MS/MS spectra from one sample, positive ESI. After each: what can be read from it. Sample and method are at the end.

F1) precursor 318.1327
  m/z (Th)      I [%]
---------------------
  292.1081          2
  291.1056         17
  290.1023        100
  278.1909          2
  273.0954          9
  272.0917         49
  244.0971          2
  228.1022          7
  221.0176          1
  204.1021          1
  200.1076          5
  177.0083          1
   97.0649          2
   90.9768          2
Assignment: Likely formula C17H19NO5 ([M+H]+, ion C17H20NO5+). Retention 3.7 min.
Peak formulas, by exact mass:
200.1076 C13H14NO+
228.1022 C14H14NO2+ (loss of C3H6O3)
272.0917 C15H14NO4+ (loss of C2H6O)
290.1023 C15H16NO5+ (loss of C2H4)

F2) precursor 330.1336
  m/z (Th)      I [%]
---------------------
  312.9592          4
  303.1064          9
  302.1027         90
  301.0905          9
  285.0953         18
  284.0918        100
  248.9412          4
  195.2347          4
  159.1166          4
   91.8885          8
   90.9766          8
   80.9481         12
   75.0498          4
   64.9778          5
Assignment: Likely formula C18H19NO5 ([M+H]+, ion C18H20NO5+). This scan alone may not settle the call. Retention 3.8 min.
Peak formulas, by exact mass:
159.1166 C12H15+
284.0918 C16H14NO4+ (loss of C2H6O)
302.1027 C16H16NO5+ (loss of C2H4)

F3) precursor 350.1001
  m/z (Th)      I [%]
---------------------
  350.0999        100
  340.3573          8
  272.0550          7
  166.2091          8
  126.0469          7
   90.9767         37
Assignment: Composition C18H17NNaO5+; not identified further. Another ion of the same compound would help confirm this. Retention 3.9 min.

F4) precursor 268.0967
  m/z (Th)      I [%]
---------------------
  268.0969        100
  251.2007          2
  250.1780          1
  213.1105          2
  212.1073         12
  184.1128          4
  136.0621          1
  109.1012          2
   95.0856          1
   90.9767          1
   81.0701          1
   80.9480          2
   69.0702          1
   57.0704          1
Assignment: Composition C16H14NO3+; not identified further. This scan alone may not settle the call. Retention 4.3 min.
Peak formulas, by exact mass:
81.0701 C6H9+
184.1128 C13H14N+ (loss of C3O3)
212.1073 C14H14NO+ (loss of C2O2)
268.0969 C16H14NO3+ (precursor)
Chance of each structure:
Coumarin 343, O=C(O)c1cc2cc3c4c(c2oc1=O)CCCN4CCC3 as [M+H-H2O]+ (0.30)
Cc1cc(=O)oc2c1c(=O)n1c3c(cccc23)CCC1 as [M+H]+ (0.04)
other (0.66)

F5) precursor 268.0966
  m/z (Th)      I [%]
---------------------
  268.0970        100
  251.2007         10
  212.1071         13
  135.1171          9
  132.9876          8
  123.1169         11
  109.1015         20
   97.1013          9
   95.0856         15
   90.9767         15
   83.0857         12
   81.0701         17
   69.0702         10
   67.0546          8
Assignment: Composition C16H14NO3+; not identified further. This scan alone may not settle the call. Retention 4.8 min.

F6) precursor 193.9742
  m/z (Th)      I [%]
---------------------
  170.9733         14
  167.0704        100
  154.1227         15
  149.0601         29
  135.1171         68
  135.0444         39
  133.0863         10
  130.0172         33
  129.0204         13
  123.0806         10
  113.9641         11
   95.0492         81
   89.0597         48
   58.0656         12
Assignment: No confident formula. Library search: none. Retention 4.8 min.

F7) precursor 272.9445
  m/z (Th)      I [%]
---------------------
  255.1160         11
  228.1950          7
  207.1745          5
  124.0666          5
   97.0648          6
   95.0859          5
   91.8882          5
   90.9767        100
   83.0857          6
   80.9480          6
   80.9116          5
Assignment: Likely inorganic or metal-containing ion. Retention 5.1 min.

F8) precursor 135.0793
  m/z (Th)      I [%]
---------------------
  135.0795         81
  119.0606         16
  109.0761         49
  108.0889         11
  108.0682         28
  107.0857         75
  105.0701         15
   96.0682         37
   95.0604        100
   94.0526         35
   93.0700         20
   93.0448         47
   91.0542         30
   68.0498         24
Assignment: Neutral losses: HCN to 108.0682, CO to 107.0857, C2H2O to 93.0700. Small ions: 119.0606 C7H7N2+, 107.0857 C8H11+, 105.0701 C8H9+, 95.0604 C5H7N2+, 93.0700 C7H9+, 93.0448 C5H5N2+, 91.0542 C7H7+, 68.0498 C4H6N+. No confident formula. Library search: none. Retention 6.7 min.

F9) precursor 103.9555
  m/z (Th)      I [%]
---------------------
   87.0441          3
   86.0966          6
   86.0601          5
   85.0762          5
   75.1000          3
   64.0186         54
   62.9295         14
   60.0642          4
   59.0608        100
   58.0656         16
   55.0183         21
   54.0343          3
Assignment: No confident formula. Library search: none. Retention 7.0 min.

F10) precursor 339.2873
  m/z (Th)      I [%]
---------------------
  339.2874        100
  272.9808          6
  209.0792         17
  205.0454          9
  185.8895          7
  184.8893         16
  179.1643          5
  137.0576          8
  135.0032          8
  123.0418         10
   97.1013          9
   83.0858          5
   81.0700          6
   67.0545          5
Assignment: Small ions: 97.1013 C7H13+, 83.0858 C6H11+, 81.0700 C6H9+, 67.0545 C5H7+. No confident formula. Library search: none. Retention 7.1 min.

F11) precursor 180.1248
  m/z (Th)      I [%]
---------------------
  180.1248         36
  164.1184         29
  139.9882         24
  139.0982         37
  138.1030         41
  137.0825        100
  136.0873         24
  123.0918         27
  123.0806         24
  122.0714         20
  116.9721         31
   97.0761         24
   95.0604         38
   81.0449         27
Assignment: Tentative composition C8H14N5+. Retention 8.2 min.
Peak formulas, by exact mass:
81.0449 C4H5N2+ (loss of C4H9N3)
95.0604 C5H7N2+ (loss of C3H7N3)
97.0761 C5H9N2+ (loss of C3H5N3)
122.0714 C6H8N3+ (loss of C2H6N2)
123.0918 C7H11N2+ (loss of CH3N3)
136.0873 C7H10N3+ (loss of CH4N2)
137.0825 C6H9N4+ (loss of C2H5N)
138.1030 C7H12N3+ (loss of CH2N2)
139.0982 C6H11N4+ (loss of C2H3N)
180.1248 C8H14N5+ (precursor)

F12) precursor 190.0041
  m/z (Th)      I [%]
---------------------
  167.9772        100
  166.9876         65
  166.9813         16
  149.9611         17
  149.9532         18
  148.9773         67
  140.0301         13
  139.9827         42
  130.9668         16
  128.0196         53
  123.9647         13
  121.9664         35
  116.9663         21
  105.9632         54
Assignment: Likely inorganic or metal-containing ion. Retention 8.7 min.
